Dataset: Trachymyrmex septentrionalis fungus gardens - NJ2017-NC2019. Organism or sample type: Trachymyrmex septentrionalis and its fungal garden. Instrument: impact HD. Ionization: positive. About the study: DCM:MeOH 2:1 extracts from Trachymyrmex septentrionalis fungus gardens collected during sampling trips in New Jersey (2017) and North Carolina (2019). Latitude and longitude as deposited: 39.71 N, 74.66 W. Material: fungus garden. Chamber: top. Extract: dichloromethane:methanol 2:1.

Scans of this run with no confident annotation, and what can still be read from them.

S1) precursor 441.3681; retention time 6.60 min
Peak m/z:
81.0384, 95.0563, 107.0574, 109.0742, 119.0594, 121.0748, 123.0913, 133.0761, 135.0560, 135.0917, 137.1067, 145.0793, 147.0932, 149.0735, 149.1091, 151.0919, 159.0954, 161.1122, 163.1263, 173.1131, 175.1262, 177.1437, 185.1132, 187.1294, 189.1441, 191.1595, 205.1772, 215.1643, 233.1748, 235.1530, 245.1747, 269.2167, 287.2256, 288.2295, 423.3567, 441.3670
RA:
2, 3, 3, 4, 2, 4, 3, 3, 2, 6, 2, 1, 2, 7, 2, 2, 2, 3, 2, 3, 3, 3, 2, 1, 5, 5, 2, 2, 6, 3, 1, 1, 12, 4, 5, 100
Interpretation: Precursor loses H2O to 423.3567. Low-mass fragments fit 135.0917 C8H11N2+, 133.0761 C8H9N2+, 123.0913 C7H11N2+.

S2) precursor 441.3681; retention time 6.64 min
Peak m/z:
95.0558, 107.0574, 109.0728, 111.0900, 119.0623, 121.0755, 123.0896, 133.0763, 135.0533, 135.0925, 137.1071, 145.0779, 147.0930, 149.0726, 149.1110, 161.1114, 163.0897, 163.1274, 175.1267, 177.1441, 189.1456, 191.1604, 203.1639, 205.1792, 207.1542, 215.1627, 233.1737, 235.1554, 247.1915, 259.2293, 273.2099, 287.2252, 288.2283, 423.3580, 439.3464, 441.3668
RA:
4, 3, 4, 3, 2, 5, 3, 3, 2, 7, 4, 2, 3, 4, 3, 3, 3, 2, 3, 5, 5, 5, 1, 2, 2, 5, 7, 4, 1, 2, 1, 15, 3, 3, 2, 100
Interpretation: Low-mass fragments fit 137.1071 C8H13N2+, 133.0763 C8H9N2+, 121.0755 C7H9N2+.

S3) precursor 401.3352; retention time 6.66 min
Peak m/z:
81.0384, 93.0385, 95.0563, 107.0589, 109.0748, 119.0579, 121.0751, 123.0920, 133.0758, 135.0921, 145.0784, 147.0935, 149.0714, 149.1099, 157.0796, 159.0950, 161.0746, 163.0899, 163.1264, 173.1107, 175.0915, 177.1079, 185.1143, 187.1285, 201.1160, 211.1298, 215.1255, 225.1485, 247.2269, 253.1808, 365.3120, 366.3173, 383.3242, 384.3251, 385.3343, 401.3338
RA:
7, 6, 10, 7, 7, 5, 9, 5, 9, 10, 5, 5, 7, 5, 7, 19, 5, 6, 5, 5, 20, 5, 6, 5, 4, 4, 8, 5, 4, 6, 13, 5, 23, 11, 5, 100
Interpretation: Precursor loses H2O to 383.3242. Low-mass fragments fit 135.0921 C8H11N2+, 133.0758 C8H9N2+, 123.0920 C7H11N2+.

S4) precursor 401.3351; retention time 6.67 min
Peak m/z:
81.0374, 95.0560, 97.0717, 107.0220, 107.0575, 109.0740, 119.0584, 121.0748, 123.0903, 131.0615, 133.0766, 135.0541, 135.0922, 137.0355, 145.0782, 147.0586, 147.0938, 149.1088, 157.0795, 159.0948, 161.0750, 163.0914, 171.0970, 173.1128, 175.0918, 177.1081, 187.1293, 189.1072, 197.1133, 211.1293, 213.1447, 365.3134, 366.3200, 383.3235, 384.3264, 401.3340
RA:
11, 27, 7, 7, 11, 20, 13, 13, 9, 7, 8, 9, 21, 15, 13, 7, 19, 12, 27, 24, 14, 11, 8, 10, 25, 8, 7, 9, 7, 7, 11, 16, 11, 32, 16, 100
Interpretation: Precursor loses H2O to 383.3235, 2 H2O to 365.3134.

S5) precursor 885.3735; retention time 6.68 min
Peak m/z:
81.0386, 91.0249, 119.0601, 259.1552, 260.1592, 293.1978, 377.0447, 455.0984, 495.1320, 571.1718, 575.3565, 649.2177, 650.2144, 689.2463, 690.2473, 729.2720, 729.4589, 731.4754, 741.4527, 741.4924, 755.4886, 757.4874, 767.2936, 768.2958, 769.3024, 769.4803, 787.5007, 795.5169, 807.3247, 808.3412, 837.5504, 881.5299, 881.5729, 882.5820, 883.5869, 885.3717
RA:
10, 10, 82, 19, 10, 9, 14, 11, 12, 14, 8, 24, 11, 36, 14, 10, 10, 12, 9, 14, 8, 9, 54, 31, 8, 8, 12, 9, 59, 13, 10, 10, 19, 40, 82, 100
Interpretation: Precursor loses C6H6 to 807.3247. Low-mass fragments fit 119.0601 C7H7N2+.

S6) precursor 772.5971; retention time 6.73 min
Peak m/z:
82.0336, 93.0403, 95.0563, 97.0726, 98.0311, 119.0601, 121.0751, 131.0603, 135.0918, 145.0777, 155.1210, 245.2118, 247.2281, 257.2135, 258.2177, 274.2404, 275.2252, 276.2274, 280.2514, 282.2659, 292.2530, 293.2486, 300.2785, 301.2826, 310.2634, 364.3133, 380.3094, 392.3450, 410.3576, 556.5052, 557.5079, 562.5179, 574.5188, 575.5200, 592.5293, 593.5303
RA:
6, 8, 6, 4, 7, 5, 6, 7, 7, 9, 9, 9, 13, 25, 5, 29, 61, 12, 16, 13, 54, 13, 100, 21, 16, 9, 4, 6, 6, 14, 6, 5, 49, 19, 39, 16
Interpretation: Low-mass fragments fit 135.0918 C8H11N2+, 131.0603 C8H7N2+.

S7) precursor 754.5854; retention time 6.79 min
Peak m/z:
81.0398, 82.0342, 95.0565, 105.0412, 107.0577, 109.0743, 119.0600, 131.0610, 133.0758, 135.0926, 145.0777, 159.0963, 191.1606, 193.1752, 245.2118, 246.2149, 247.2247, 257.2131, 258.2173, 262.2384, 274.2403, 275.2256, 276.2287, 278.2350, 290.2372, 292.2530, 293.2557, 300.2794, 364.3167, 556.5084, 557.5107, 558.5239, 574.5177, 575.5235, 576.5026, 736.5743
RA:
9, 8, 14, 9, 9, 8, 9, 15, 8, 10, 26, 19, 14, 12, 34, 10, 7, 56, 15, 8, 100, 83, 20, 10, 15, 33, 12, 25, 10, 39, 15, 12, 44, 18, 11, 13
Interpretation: Precursor loses H2O to 736.5743. Low-mass fragments fit 133.0758 C8H9N2+, 119.0600 C7H7N2+.

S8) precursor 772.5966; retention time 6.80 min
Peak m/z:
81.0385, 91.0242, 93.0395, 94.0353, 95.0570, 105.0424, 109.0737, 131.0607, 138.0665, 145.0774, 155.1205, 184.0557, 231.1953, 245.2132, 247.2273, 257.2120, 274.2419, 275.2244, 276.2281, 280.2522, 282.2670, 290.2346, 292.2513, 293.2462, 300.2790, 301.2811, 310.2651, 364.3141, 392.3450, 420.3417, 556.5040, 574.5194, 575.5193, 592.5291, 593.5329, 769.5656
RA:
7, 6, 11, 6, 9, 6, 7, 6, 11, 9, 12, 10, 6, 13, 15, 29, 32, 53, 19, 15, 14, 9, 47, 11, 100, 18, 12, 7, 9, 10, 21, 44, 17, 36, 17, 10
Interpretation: Low-mass fragments fit 138.0665 C6H8N3O+, 131.0607 C8H7N2+.
